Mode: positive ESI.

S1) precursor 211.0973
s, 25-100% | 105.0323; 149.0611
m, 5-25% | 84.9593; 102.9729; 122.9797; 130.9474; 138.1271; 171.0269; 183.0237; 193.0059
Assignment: Composition C11H15O4+; not identified further. This scan alone may not settle the call. tR 119 s.

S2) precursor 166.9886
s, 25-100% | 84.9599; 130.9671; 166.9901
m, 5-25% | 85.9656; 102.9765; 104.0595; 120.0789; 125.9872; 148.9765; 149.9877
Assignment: Likely inorganic or metal-containing ion. Confidence 0.80. tR 119 s.

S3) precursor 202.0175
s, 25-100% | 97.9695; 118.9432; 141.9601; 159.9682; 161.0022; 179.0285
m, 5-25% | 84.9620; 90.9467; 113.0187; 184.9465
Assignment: Likely inorganic or metal-containing ion. Confidence 0.65. tR 121 s.

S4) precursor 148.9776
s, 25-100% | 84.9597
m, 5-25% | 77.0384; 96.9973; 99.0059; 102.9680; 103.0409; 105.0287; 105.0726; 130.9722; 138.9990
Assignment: Likely iron adduct ion: FeC2H7NO3+. This scan alone may not settle the call. Confidence 0.94. tR 121 s.

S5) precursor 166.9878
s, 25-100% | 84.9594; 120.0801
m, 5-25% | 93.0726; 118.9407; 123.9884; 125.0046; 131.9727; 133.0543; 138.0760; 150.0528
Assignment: Likely inorganic or metal-containing ion. This scan alone may not settle the call. Confidence 0.78. tR 121 s.

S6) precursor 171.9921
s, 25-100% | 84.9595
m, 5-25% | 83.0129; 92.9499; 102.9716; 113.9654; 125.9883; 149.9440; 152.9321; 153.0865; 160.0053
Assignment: By mass alone: 83.0129 C4H3O2+. tR 121 s.

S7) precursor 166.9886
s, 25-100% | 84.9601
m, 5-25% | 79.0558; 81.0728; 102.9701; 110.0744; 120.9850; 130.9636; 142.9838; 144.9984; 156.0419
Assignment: Likely inorganic or metal-containing ion. This scan alone may not settle the call. Confidence 0.78. tR 122 s.

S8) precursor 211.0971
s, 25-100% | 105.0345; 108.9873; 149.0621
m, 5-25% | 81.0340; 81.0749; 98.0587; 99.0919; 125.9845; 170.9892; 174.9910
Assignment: Best ion formula, uncertain: C11H15O4+. Much of the strong signal is not assigned to this ion. tR 126 s.

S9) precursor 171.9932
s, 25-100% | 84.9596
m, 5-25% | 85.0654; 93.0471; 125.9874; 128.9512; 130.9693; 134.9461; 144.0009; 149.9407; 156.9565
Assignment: Likely inorganic or metal-containing ion. Confidence 0.65. tR 130 s.

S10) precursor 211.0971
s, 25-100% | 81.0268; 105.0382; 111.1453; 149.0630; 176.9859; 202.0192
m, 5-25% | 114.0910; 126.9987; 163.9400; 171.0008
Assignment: Composition C11H15O4+; not identified further. This scan alone may not settle the call. Much of the strong signal is not assigned to this ion. tR 134 s.

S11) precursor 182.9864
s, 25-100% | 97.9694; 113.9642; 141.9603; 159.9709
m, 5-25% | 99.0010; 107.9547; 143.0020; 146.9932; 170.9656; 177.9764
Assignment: Likely inorganic or metal-containing ion. Confidence 0.80. tR 135 s.

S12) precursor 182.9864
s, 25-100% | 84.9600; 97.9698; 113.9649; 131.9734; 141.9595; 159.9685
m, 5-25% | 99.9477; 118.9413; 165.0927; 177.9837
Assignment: Likely inorganic or metal-containing ion. Confidence 0.80. tR 136 s.

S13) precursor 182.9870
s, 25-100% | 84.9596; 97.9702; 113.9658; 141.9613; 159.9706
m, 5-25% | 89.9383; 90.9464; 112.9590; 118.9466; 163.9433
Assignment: Likely inorganic or metal-containing ion. Confidence 0.65. tR 137 s.

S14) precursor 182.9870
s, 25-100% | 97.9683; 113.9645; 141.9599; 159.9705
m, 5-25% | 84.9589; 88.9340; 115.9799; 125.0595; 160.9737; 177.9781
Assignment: Likely inorganic or metal-containing ion. Confidence 0.80. tR 138 s.

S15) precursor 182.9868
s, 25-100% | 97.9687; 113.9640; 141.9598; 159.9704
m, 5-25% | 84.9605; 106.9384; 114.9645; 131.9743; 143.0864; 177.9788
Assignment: Likely inorganic or metal-containing ion. Confidence 0.80. tR 141 s.

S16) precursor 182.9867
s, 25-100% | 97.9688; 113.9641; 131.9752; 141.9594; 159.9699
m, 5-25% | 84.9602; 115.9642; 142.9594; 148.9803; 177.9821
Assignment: Likely inorganic or metal-containing ion. Confidence 0.80. tR 142 s.

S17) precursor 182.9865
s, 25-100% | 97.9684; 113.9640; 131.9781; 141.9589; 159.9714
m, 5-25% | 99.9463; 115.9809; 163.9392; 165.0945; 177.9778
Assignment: Likely inorganic or metal-containing ion. Confidence 0.80. tR 143 s.

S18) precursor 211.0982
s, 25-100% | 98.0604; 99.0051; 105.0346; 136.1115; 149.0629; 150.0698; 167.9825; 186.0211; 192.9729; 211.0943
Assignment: Composition C11H15O4+; not identified further. This scan alone may not settle the call. Much of the strong signal is not assigned to this ion. tR 143 s.

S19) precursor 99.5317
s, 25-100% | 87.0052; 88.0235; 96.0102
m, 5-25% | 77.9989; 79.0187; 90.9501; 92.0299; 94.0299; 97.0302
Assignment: No confident match or formula. tR 145 s.

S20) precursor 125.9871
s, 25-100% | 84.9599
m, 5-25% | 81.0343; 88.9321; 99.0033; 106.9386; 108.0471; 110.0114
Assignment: Likely inorganic or metal-containing ion. This scan alone may not settle the call. Confidence 0.78. tR 145 s.

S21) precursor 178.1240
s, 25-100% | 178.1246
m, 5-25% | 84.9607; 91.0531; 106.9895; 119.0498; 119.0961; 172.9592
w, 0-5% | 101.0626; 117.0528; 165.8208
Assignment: Best ion formula, uncertain: C11H16NO+. This scan alone may not settle the call. tR 152 s.

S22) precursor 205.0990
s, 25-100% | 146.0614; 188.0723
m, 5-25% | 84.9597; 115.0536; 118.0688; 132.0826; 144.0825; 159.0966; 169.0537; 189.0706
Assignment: Composition C11H13N2O2+; not identified further. This scan alone may not settle the call. tR 152 s.

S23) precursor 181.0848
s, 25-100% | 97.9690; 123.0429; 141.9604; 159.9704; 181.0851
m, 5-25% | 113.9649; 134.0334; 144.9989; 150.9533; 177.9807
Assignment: Best ion formula, uncertain: C8H14NaO3+. The call may need more than this one scan. Much of the strong signal is not assigned to this ion. tR 153 s.

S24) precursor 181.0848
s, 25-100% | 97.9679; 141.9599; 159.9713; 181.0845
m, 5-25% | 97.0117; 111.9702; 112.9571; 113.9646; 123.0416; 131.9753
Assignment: Best ion formula, uncertain: C8H14NaO3+. The call may need more than this one scan. Much of the strong signal is not assigned to this ion. tR 154 s.

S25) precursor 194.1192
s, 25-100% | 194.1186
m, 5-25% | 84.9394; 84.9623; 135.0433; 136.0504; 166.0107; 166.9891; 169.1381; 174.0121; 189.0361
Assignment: Composition C11H16NO2+; not identified further. This scan alone may not settle the call. tR 155 s.

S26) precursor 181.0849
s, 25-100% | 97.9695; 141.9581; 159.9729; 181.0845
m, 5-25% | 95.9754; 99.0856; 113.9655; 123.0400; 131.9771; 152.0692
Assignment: Best ion formula, uncertain: C8H14NaO3+. This ion alone may not settle the call. Much of the strong signal is not assigned to this ion. tR 156 s.

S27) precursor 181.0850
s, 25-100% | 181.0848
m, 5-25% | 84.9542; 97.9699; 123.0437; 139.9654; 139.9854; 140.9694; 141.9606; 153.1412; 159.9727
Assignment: Best ion formula, uncertain: C8H14NaO3+. This ion alone may not settle the call. tR 158 s.

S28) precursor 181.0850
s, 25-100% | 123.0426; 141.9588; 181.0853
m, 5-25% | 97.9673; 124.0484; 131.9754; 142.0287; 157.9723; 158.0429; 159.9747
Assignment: Best ion formula, uncertain: C8H14NaO3+. This ion alone may not settle the call. tR 159 s.

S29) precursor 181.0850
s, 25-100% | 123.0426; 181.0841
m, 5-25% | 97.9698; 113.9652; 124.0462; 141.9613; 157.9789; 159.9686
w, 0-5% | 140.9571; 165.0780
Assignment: Unknown. tR 161 s.

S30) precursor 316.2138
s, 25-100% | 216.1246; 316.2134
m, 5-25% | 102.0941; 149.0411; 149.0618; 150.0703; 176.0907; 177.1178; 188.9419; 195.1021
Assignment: Best ion formula, uncertain: C16H30NO5+. tR 162 s.

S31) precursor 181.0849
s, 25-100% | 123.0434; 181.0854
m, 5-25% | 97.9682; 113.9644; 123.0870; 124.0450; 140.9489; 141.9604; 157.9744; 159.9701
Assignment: Unassigned. tR 162 s.

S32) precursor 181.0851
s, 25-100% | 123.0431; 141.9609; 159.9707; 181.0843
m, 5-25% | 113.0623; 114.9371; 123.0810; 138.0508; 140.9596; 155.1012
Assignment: Best ion formula, uncertain: C8H14NaO3+. The call may need more than this one scan. tR 163 s.

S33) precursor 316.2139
s, 25-100% | 102.0917 [C5H12NO+]; 316.2136 [precursor]
m, 5-25% | 81.0702 [C6H9+]; 95.0866 [C7H11+]; 103.0971; 123.1156; 195.1021; 250.9393; 257.2509; 293.0611
Assignment: Best ion formula, uncertain: C16H30NO5+. This scan alone may not settle the call. Confidence 0.57. tR 164 s.
Structure candidates for C16H29NO5 [M+H]+, most likely first: 23% COC(=O)CCC(=O)OCCN1C(C)(C)CC(O)CC1(C)C; 77% other

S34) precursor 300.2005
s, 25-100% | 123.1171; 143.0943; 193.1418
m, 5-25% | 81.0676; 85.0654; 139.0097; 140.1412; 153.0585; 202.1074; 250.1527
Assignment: By mass alone: 123.1171 C9H15+, 85.0654 C5H9O+. tR 165 s.

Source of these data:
Acquired on: maXis
Run type: blank
Dataset: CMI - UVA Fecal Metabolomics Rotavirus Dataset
Keywords: CMI, GNPS, Fecal, Metabolomics
MassIVE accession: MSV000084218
